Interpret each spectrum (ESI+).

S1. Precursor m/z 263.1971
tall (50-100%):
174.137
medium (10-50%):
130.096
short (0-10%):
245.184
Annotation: Best ion formula, uncertain: C12H27N2O4+. (p = 0.51). Observed at 2.9 min.
Structure candidates for C12H26N2O4 [M+H]+, most likely first: 1,4,10,13-Tetraoxa-7,16-diazacyclooctadecane, C1COCCOCCNCCOCCOCCN1 (16%) | something else (84%)

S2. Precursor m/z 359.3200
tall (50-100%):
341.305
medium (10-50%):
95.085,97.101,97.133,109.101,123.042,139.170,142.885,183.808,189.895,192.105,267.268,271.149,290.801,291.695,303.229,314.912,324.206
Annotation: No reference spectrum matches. Formula: undetermined. Fragments with one fitting formula: 109.101 C8H13+, 97.101 C7H13+, 95.085 C7H11+. Observed at 11.6 min.

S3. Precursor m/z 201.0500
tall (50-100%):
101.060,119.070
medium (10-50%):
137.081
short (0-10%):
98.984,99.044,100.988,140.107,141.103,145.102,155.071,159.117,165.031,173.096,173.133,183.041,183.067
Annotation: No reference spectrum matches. Formula: undetermined. Fragments with one fitting formula: 101.060 C5H9O2+. Observed at 2.3 min.

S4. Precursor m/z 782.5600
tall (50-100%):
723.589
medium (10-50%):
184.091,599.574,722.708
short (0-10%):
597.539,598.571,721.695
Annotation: Best ion formula, uncertain: C42H80NNaO8P+. The selected precursor is its M+2 isotope peak. Observed at 18.8 min.

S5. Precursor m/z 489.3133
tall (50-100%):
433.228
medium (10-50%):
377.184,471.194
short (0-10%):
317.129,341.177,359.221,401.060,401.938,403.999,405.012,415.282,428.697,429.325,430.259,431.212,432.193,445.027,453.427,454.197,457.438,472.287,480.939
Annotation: Composition C29H46O4P+; not identified further. A better scan would help confirm this. Much of the strong signal is not assigned to this ion. Observed at 12.8 min.

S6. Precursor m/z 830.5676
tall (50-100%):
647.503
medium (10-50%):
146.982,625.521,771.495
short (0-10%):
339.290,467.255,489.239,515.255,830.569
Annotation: Ion C46H82NNaO8P+, likely [M+Na]+ of C46H82NO8P; structure open. Class: Glycerophospholipids. (p = 0.78). Observed at 18.7 min.
Peaks: m/z 146.982 C2H5NaO4P+ | m/z 339.290 C21H39O3+ | m/z 625.521 C41H69O4+ | m/z 771.495 C43H73NaO8P+ (loss of C3H9N) | m/z 830.569 precursor

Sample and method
Organism: Homo sapiens
Mass spectrometer: LTQ Velos ETD
Material: cerebrospinal fluid
Method: LC-MS/MS lipidomics, positive mode
Clinical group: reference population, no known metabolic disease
Title: Undiagnosed Disease Network Study Results, CSF lipidomics and metabolomics
